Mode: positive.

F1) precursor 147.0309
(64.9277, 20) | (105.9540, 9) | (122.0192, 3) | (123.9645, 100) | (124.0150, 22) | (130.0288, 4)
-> Likely inorganic or metal-containing ion. (p = 0.80). Retention 306 s.

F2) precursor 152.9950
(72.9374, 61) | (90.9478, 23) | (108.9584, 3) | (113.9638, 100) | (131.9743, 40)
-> Likely inorganic or metal-containing ion. (p = 0.80). Retention 314 s.

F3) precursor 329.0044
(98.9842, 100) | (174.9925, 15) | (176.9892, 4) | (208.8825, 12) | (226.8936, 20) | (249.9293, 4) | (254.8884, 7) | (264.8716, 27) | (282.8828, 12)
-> Likely inorganic or metal-containing ion. (p = 0.80). Retention 316 s.

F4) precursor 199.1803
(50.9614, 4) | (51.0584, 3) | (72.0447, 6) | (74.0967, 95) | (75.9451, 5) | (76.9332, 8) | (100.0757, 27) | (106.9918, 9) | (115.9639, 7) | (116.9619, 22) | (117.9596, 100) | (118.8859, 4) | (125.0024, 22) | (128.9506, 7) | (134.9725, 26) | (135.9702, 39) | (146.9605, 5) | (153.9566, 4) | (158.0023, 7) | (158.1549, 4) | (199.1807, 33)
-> C11H23N2O+; most likely C11H22N2O as [M+H]+. No structure assigned. Some main peaks are unassigned, so the spectrum may be mixed. Retention 325 s.

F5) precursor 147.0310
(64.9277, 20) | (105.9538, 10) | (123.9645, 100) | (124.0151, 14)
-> Likely inorganic or metal-containing ion. (p = 0.80). Retention 353 s.

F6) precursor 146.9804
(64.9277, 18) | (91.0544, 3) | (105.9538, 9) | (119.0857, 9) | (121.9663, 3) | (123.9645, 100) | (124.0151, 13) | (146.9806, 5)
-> Likely inorganic or metal-containing ion. (p = 0.80). Retention 367 s.

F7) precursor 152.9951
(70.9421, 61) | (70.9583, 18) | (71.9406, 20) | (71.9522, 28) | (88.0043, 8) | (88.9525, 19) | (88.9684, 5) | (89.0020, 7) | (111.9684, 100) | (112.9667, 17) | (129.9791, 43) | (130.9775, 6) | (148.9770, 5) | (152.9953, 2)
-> Likely inorganic or metal-containing ion. (p = 0.80). Retention 374 s.

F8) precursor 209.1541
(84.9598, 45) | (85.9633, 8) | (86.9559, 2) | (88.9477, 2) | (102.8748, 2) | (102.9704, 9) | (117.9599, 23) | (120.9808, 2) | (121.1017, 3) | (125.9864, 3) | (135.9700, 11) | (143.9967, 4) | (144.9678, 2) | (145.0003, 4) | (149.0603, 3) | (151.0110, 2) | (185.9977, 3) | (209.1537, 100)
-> Likely inorganic or metal-containing ion. A better scan would help confirm this. (p = 0.78). Retention 375 s.

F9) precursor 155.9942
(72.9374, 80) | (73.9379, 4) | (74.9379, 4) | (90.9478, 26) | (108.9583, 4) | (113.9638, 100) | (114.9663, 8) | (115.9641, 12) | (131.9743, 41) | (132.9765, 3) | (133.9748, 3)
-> Likely inorganic or metal-containing ion. (p = 0.80). Retention 380 s.

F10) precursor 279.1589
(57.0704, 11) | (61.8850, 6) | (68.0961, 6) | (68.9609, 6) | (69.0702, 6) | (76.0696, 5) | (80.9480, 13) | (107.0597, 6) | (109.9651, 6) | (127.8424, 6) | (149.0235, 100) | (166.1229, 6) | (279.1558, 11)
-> C16H23O4+; most likely C16H22O4 as [M+H]+. No structure assigned. (p = 0.88). Retention 404 s.
Peaks: 149.0235 C8H5O3+ | 69.0702 C5H9+ | 57.0704 C4H9+
Ranked candidates for C16H22O4 [M+H]+: O=C1CCC2(CC1)OOC1(O2)C2CC3CC(C2)CC1C3, p=38% | Dibutyl phthalate, CCCCOC(=O)c1ccccc1C(=O)OCCCC, p=19% | Diisobutyl phthalate, CC(C)COC(=O)c1ccccc1C(=O)OCC(C)C, p=4% | something else, p=39%

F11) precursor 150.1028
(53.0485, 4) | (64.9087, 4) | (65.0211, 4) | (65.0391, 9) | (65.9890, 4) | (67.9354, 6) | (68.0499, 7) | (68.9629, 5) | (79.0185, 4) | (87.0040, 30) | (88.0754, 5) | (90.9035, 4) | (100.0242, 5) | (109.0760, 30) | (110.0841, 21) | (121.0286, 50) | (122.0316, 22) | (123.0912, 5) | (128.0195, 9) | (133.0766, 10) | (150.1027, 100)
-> Tentative composition C8H12N3+. Retention 406 s.

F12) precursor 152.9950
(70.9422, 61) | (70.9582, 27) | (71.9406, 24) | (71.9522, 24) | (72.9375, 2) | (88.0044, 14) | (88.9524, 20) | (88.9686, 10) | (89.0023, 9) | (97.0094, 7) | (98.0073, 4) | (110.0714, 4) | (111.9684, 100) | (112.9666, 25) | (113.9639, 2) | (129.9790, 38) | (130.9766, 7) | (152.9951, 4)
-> Likely inorganic or metal-containing ion. (p = 0.80). Retention 432 s.

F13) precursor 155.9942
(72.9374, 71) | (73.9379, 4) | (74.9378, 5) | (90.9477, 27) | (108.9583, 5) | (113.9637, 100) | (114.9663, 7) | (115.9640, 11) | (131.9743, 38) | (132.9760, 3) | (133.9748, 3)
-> Likely inorganic or metal-containing ion. (p = 0.80). Retention 443 s.

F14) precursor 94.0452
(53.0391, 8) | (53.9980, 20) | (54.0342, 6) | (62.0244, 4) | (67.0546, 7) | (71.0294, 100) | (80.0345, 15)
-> Formula: undetermined. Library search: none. Retention 448 s.

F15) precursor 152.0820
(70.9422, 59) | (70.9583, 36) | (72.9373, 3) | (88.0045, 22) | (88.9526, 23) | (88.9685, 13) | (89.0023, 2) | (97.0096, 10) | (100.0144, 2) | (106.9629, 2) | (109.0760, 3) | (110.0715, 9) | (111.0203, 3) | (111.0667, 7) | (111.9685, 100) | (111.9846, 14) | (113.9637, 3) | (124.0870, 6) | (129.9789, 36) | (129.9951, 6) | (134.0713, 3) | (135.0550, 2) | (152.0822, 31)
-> Tentative composition C7H10N3O+. Some main peaks are unassigned, so the spectrum may be mixed. Retention 455 s.

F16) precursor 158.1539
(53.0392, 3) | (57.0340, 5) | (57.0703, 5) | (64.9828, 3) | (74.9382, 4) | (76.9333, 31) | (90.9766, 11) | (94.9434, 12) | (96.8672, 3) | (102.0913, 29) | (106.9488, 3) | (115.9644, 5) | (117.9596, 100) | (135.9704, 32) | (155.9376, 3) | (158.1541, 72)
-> Tentative composition C9H20NO+. Retention 474 s.

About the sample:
Acquired on: Q Exactive
Run details: material: Sigma chemical standard mixture; method: C18 reversed-phase UHPLC, Q Exactive, LC-MS/MS; run type: standard
Project: ONR - Primary - Standards
